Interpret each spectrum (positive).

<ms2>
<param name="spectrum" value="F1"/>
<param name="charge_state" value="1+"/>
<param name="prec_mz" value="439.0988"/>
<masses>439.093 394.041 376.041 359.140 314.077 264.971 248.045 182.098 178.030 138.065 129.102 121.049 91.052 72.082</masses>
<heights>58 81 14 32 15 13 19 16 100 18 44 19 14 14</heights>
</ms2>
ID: Neutral losses: C2H7N to 394.041. Low-mass fragments fit 129.102 C6H13N2O+.

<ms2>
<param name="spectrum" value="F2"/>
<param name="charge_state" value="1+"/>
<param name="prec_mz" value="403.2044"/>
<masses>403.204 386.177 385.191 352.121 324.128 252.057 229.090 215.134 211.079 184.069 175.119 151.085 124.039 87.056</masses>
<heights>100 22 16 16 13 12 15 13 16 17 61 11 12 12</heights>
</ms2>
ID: Neutral losses: NH3 to 386.177. Low-mass fragments fit 124.039 C6H6NO2+.

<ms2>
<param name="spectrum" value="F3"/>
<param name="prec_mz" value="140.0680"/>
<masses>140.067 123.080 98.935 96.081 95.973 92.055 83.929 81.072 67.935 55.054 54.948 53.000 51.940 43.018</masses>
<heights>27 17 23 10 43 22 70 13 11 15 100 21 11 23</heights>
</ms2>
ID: Likely inorganic or metal-containing ion.

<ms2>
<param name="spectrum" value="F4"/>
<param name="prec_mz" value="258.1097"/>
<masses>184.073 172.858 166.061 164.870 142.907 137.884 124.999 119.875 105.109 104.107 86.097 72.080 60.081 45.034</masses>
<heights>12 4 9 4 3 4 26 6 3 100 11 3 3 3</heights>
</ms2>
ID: Ion formula probably C8H21NO6P+. This spectrum alone may not be enough to confirm it.
Peak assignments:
- 184.073 = C5H15NO4P+ loss of C3H6O2
- 124.999 = C2H6O4P+
- 104.107 = C5H14NO+
- 86.097 = C5H12N+

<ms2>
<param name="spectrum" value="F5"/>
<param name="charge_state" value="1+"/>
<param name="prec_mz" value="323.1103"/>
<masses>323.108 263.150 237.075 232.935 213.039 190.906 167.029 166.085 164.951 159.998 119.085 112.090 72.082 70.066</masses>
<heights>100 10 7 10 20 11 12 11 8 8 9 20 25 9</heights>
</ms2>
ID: Low-mass fragments fit 119.085 C9H11+.

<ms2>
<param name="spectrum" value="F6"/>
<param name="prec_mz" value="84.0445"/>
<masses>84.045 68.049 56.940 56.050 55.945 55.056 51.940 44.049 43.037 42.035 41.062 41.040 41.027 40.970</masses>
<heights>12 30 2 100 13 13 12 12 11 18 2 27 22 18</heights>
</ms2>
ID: Ion formula probably C4H6NO+. This spectrum alone may not be enough to confirm it.

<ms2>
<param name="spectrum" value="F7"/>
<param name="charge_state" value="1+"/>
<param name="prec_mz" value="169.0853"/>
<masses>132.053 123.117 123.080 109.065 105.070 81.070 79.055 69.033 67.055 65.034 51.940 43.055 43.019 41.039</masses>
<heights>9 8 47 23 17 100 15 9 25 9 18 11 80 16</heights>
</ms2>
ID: Likely formula C9H12O3 ([M+H]+, ion C9H13O3+).
Peak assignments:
- 123.080 = C8H11O+ loss of CH2O2
- 109.065 = C7H9O+ loss of C2H4O2
- 105.070 = C8H9+ loss of CH2O2 + H2O
- 81.070 = C6H9+ loss of C3H4O3
- 69.033 = C4H5O+
- 67.055 = C5H7+
- 43.019 = C2H3O+
- 41.039 = C3H5+

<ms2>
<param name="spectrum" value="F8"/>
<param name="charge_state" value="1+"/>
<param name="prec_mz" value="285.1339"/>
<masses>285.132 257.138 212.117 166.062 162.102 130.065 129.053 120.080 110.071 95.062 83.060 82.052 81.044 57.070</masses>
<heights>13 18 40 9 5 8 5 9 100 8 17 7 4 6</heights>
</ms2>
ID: [M+H]+ of C15H16N4O2; a weak lead is CYCLO(-HIS-PHE), O=C1NC(Cc2cnc[nH]2)C(=O)NC1Cc1ccccc1 or something close to it.
Peak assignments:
- 285.132 = precursor
- 257.138 = C14H17N4O+ loss of CO
- 212.117 = C13H14N3+ loss of C2H3NO2
- 162.102 = C9H12N3+
- 130.065 = C9H8N+
- 120.080 = C8H10N+
- 110.071 = C5H8N3+
- 83.060 = C4H7N2+
- 81.044 = C4H5N2+
- 57.070 = C4H9+
Candidates, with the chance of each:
- CYCLO(-HIS-PHE), O=C1NC(Cc2cnc[nH]2)C(=O)NC1Cc1ccccc1 as [M+H]+: 0.68
- Phe-his, NC(Cc1ccccc1)C(=O)NC(Cc1cnc[nH]1)C(=O)O as [M+H-H2O]+: 0.09
- something else: 0.23

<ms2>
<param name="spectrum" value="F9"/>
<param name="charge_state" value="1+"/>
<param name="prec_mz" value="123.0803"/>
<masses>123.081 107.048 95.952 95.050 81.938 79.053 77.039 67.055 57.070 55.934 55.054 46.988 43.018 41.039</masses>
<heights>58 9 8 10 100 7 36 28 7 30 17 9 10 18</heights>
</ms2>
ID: Likely formula C8H10O ([M+H]+, ion C8H11O+).

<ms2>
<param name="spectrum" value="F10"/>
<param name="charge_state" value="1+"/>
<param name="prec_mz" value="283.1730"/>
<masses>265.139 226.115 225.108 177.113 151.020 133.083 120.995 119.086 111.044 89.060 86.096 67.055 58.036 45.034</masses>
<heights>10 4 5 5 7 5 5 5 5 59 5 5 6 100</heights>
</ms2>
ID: Low-mass fragments fit 111.044 C6H7O2+, 45.034 C2H5O+.

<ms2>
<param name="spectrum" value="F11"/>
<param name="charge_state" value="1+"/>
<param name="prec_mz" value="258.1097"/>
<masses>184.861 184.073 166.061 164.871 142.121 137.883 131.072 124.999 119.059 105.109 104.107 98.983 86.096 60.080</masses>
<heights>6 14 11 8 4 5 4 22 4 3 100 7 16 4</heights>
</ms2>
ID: Ion formula probably C8H21NO6P+. This spectrum alone may not be enough to confirm it.
Peak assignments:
- 184.073 = C5H15NO4P+ loss of C3H6O2
- 124.999 = C2H6O4P+
- 104.107 = C5H14NO+
- 98.983 = H4O4P+
- 86.096 = C5H12N+
- 60.080 = C3H10N+

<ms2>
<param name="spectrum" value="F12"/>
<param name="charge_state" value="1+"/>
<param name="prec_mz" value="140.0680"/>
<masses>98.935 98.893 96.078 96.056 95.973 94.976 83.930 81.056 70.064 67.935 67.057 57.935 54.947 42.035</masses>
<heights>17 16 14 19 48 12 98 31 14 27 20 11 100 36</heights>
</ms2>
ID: Likely inorganic or metal-containing ion. A better scan would help confirm this.

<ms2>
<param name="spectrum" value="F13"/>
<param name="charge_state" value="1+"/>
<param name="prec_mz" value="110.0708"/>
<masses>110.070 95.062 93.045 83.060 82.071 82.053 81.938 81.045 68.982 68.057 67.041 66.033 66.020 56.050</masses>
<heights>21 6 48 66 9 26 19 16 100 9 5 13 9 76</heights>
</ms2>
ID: Likely formula C5H7N3 ([M+H]+, ion C5H8N3+).
Peak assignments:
- 110.070 = precursor
- 93.045 = C5H5N2+ loss of NH3
- 83.060 = C4H7N2+ loss of HCN
- 81.045 = C4H5N2+ loss of CH3N
- 66.033 = C4H4N+ loss of CH4N2
- 56.050 = C3H6N+ loss of C2H2N2
Candidates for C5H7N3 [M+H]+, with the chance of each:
- 2-(1H-imidazol-5-yl)ethenamine, NC=Cc1cnc[nH]1: 0.13
- 3,4-diaminopyridine, N=c1cc[nH]cc1N: 0.05
- something else: 0.82

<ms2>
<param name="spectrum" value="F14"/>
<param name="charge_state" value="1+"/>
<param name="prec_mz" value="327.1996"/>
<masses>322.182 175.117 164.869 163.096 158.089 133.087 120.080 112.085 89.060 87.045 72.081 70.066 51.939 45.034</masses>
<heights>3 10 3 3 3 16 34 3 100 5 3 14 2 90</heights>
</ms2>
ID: Low-mass fragments fit 120.080 C8H10N+, 89.060 C4H9O2+. Commonly read as 120.080 (phenylalanine immonium), 89.060 (polyethylene glycol unit), though other structures fit.

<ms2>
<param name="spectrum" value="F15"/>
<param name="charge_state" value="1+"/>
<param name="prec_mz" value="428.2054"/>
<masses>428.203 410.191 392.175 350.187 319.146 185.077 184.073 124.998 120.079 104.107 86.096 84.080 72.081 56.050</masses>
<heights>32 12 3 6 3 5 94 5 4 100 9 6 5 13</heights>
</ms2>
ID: Probably LPC 9:1;O2, C17H34NO9P, as [M+H]+.
Peak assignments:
- 428.203 = precursor
- 410.191 = C17H33NO8P+ loss of H2O
- 184.073 = C5H15NO4P+
- 104.107 = C5H14NO+
- 86.096 = C5H12N+
- 84.080 = C5H10N+
- 72.081 = C4H10N+
- 56.050 = C3H6N+

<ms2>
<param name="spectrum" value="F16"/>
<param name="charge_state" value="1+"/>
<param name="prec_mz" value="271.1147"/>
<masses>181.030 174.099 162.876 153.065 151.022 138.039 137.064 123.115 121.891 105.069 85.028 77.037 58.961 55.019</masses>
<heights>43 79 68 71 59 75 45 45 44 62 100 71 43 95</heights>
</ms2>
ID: Low-mass fragments fit 105.069 C8H9+, 85.028 C4H5O2+.

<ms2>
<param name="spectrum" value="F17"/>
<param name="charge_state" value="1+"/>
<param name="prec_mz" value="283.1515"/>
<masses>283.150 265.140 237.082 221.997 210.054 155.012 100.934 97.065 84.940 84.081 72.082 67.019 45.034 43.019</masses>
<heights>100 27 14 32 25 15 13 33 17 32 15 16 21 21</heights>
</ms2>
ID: Neutral losses: H2O to 265.140. Low-mass fragments fit 97.065 C6H9O+, 84.081 C5H10N+, 45.034 C2H5O+. Commonly read as 84.081 (lysine or pipecolate immonium), though other structures fit.

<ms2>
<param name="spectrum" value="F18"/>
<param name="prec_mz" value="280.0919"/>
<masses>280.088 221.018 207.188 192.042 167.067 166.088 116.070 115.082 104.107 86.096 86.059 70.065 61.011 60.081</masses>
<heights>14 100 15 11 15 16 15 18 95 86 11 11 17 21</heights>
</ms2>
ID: Tentatively Glycero-3-phosphocholine, C[N+](C)(C)CCOP(=O)([O-])OCC(O)CO (C8H20NO6P, [M+Na]+).
Peak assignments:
- 280.088 = precursor
- 221.018 = C5H11NaO6P+ loss of C3H9N
- 192.042 = C6H11NO4P+ loss of C2H9NaO2
- 116.070 = C5H10NO2+
- 104.107 = C5H14NO+
- 86.096 = C5H12N+
- 70.065 = C4H8N+
- 60.081 = C3H10N+
Candidates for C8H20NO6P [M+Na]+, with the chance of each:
- Glycero-3-phosphocholine, C[N+](C)(C)CCOP(=O)([O-])OCC(O)CO: 0.58
- beta-glycerylphosphocholine, C[N+](C)(C)CCOP(=O)([O-])OC(CO)CO: 0.14
- something else: 0.28

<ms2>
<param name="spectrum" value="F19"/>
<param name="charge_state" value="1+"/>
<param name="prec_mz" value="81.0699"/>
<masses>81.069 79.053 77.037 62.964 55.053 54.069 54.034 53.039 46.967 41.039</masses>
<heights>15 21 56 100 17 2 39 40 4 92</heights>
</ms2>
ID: Composition C6H9+; not identified further. May be an in-source fragment.

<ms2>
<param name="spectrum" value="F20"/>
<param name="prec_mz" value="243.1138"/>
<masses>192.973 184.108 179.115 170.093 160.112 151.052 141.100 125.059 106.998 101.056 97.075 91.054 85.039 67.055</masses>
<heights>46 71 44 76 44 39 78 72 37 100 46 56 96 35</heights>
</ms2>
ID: Low-mass fragments fit 160.112 C11H14N+, 91.054 C7H7+. Commonly read as 91.054 (benzyl or tropylium), though other structures fit.

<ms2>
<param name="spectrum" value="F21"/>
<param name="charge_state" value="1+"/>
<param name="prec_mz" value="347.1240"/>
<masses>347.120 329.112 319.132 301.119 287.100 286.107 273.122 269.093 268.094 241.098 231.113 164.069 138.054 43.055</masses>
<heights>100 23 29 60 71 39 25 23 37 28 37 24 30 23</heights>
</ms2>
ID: Neutral losses: H2O to 329.112, CH2O2 to 301.119. Low-mass fragments fit 43.055 C3H7+.

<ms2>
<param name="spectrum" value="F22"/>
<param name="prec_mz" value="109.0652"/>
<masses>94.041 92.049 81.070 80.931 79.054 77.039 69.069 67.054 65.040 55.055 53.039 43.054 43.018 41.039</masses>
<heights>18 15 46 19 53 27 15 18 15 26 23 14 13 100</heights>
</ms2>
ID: Likely formula C7H8O ([M+H]+, ion C7H9O+).
Peak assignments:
- 94.041 = C6H6O+•
- 81.070 = C6H9+ loss of CO
- 79.054 = C6H7+ loss of CH2O
- 77.039 = C6H5+ loss of CH4O
- 67.054 = C5H7+ loss of C2H2O
- 55.055 = C4H7+ loss of C3H2O
- 53.039 = C4H5+ loss of C3H4O
- 43.054 = C3H7+ loss of C4H2O
- 43.018 = C2H3O+ loss of C5H6
- 41.039 = C3H5+ loss of C4H4O

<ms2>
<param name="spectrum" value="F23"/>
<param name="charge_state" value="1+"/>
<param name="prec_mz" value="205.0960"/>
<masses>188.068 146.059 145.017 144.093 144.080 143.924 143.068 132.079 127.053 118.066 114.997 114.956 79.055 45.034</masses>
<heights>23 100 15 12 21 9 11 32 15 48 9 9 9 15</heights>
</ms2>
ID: Ion formula probably C11H13N2O2+.
Peak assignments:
- 146.059 = C9H8NO+ loss of C2H5NO
- 144.080 = C10H10N+ loss of CH3NO2
- 118.066 = C8H8N+ loss of C3H5NO2
- 45.034 = C2H5O+
Candidates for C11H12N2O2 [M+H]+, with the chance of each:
- Tryptophan, NC(Cc1c[nH]c2ccccc12)C(=O)O: 0.22
- something else: 0.78

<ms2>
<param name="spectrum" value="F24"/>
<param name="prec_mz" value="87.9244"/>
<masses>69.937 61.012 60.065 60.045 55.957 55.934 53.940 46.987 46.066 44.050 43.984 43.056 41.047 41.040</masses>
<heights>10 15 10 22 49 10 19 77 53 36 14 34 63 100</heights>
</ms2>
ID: Not annotated.

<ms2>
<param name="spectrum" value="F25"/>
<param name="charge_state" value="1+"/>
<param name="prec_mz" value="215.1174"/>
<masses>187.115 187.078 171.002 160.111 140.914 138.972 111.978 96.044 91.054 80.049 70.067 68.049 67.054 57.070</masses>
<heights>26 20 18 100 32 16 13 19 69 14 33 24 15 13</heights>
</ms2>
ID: Likely formula C13H14N2O ([M+H]+, ion C13H15N2O+).

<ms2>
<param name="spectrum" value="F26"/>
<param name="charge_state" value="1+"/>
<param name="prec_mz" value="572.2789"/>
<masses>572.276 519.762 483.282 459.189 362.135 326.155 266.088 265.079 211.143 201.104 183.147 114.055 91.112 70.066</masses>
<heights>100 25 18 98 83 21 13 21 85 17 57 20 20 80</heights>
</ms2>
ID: Low-mass fragments fit 114.055 C5H8NO2+.

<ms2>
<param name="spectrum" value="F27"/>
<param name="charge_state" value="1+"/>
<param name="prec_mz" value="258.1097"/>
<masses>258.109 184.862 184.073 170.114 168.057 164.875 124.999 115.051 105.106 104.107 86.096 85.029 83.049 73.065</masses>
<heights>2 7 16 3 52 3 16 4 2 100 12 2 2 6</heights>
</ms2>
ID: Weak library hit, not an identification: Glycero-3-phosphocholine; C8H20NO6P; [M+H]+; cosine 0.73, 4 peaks. Formula candidates: C8H21NO6P+ 0.45. Low-mass fragments fit 104.107 C5H14NO+, 86.096 C5H12N+, 73.065 C4H9O+. Commonly read as 104.107 (choline), though other structures fit.

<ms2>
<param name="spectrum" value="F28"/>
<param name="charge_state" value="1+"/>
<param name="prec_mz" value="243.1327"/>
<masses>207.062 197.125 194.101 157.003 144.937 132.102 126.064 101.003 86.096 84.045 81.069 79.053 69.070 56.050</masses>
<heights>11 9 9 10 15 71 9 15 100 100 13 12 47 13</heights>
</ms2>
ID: Formula candidates: C11H19N2O4+ 0.59. If right, neutral C11H18N2O4, [M+H]+. If C11H19N2O4+: fragment formulas: 132.102 C6H14NO2+, 86.096 C5H12N+, 84.045 C4H6NO+, 79.053 C6H7+, 69.070 C5H9+, 56.050 C3H6N+.

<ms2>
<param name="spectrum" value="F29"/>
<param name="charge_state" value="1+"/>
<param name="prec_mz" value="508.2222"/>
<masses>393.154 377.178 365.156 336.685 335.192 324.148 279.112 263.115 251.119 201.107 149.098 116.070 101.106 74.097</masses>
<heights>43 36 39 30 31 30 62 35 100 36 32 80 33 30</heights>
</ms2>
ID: Ion formula probably C23H34N5O6S+.
Peak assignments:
- 393.154 = C21H21N4O4+
- 335.192 = C13H27N4O6+
- 251.119 = C11H17N5S+•
- 116.070 = C5H10NO2+
- 74.097 = C4H12N+

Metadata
Source: Homo sapiens
Mass spectrometer: 6545 Q-TOF LC/MS
Study: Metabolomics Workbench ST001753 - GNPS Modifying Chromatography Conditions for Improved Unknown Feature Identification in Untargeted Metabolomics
